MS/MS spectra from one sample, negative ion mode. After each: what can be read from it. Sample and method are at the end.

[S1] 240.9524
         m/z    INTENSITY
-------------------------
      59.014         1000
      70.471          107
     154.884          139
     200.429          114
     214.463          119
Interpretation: Probably not a sample metabolite as such: salt cluster ion, C5H7O6K2-. A better scan would help confirm this. Estimated probability 0.95. The spectrum may be mixed. RT = 8.2 min Energy setting: 77.

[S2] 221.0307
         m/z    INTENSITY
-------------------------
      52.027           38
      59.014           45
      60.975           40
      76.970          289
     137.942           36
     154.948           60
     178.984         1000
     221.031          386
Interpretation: Reads as inorganic or metal-containing ion. Estimated probability 0.80. RT = 8.2 min Energy setting: 77.

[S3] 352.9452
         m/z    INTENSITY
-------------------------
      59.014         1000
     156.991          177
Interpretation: Probably not a sample metabolite as such: salt cluster ion, C6H12O10PK2-. Estimated probability 0.96. RT = 8.2 min Energy setting: 77.

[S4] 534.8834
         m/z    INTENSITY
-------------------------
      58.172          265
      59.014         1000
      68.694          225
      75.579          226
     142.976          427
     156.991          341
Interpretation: Probably not a sample metabolite as such: salt cluster ion, C5H6O14F6P2Na3-. Estimated probability 0.84. RT = 8.1 min Energy setting: 77.

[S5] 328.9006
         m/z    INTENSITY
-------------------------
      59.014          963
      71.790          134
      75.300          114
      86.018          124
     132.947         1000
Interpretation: Probably not a sample metabolite as such: salt cluster ion, C4H9O8ClPK2-. A better scan would help confirm this. Estimated probability 0.90. RT = 8.1 min Energy setting: 77.

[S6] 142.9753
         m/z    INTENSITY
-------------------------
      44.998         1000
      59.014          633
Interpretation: Probably not a sample metabolite as such: salt cluster ion, C3H4O4K-. A better scan would help confirm this. Estimated probability 0.95. RT = 8.1 min Energy setting: 77.

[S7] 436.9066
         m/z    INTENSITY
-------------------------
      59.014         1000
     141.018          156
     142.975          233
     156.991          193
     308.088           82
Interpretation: Probably not a sample metabolite as such: salt cluster ion, C5H7O14PNa5-. Estimated probability 0.85. RT = 8.1 min Energy setting: 77.

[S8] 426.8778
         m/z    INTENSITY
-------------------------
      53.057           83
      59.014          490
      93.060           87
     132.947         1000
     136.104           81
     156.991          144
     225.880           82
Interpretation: Best ion formula, uncertain: C16H6BrCl2O5-. A better scan would help confirm this. RT = 8.1 min Energy setting: 77.

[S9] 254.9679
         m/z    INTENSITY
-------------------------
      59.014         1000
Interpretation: Probably not a sample metabolite as such: salt cluster ion, C6H9O6K2-. Estimated probability 0.97. RT = 8.1 min Energy setting: 77.

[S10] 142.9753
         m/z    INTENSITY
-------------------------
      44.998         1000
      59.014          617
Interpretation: Probably not a sample metabolite as such: salt cluster ion, C3H4O4K-. A better scan would help confirm this. Estimated probability 0.95. RT = 8.1 min Energy setting: 77.

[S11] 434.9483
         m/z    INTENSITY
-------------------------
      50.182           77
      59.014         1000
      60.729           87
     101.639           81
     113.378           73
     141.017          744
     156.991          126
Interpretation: Probably not a sample metabolite as such: salt cluster ion, C8H15O12PNaK2-. Estimated probability 0.86. RT = 8.1 min Energy setting: 77.

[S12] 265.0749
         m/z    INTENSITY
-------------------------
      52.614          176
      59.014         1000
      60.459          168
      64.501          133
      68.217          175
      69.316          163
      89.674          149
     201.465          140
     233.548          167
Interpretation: Best ion formula, uncertain: C10H17O6S-. A better scan would help confirm this. Much of the strong signal is not assigned to this ion. RT = 8.2 min Energy setting: 77.

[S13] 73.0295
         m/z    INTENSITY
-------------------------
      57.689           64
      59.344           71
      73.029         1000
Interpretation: Best ion formula, uncertain: C3H5O2-. A better scan would help confirm this. RT = 8.1 min Energy setting: 77.

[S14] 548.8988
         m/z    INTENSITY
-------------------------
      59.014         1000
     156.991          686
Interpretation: Probably not a sample metabolite as such: salt cluster ion, C6H12O18P2Na5-. A better scan would help confirm this. Estimated probability 0.88. RT = 8.1 min Energy setting: 77.

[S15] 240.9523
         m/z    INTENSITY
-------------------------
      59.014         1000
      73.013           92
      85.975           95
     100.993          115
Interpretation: Probably not a sample metabolite as such: salt cluster ion, C5H7O6K2-. A better scan would help confirm this. Estimated probability 0.95. RT = 8.1 min Energy setting: 77.

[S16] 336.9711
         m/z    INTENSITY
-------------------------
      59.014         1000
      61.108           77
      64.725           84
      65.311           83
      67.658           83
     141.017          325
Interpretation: Probably not a sample metabolite as such: salt cluster ion, C8H12O8NaK2-. Estimated probability 0.82. RT = 8.1 min Energy setting: 77.

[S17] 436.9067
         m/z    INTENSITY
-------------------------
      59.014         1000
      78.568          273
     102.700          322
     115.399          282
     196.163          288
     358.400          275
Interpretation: Probably not a sample metabolite as such: salt cluster ion, C5H7O14PNa5-. A better scan would help confirm this. Estimated probability 0.83. RT = 8.2 min Energy setting: 77.

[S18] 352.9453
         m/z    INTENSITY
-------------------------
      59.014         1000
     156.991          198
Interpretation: Probably not a sample metabolite as such: salt cluster ion, C6H12O10PK2-. Estimated probability 0.96. RT = 8.1 min Energy setting: 77.

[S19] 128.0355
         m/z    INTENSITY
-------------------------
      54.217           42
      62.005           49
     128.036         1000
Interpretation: Ion formula C5H6NO3-; adduct and structure open. A better scan would help confirm this. RT = 8.1 min Energy setting: 77.

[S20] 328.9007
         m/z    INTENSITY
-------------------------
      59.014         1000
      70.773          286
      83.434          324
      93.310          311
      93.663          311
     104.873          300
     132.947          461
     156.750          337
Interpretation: Probably not a sample metabolite as such: salt cluster ion, C4H9O8ClPK2-. A better scan would help confirm this. Estimated probability 0.90. RT = 8.2 min Energy setting: 77.

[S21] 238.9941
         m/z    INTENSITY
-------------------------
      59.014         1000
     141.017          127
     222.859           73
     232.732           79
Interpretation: Probably not a sample metabolite as such: salt cluster ion, C4H9O8PNa-. A better scan would help confirm this. Estimated probability 0.95. RT = 8.2 min Energy setting: 77.

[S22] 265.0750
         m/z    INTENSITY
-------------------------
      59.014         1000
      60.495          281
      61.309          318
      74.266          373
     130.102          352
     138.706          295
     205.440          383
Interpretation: Best ion formula, uncertain: C10H17O6S-. A better scan would help confirm this. Much of the strong signal is not assigned to this ion. RT = 8.1 min Energy setting: 77.

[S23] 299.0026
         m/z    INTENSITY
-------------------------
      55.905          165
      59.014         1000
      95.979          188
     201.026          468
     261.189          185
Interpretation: Neutral losses: H3PO4 to 201.026. RT = 8.1 min Energy setting: 77.

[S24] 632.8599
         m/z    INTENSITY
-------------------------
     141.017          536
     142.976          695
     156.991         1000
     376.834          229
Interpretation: Probably not a sample metabolite as such: salt cluster ion, C10H17O14SCl2Na4K2-. Estimated probability 0.80. RT = 8.1 min Energy setting: 77.

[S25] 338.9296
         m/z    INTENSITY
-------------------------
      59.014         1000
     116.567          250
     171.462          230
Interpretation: Probably not a sample metabolite as such: salt cluster ion, C5H10O10PK2-. A better scan would help confirm this. Estimated probability 0.92. RT = 8.2 min Energy setting: 77.

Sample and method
Sample origin: Escherichia coli
Instrument: Thermo Orbitrap Exploris 240
Run details: strain: clinical isolate; dose: 4x MIC; time: 0 h; material: bacterial cell pellet
Project: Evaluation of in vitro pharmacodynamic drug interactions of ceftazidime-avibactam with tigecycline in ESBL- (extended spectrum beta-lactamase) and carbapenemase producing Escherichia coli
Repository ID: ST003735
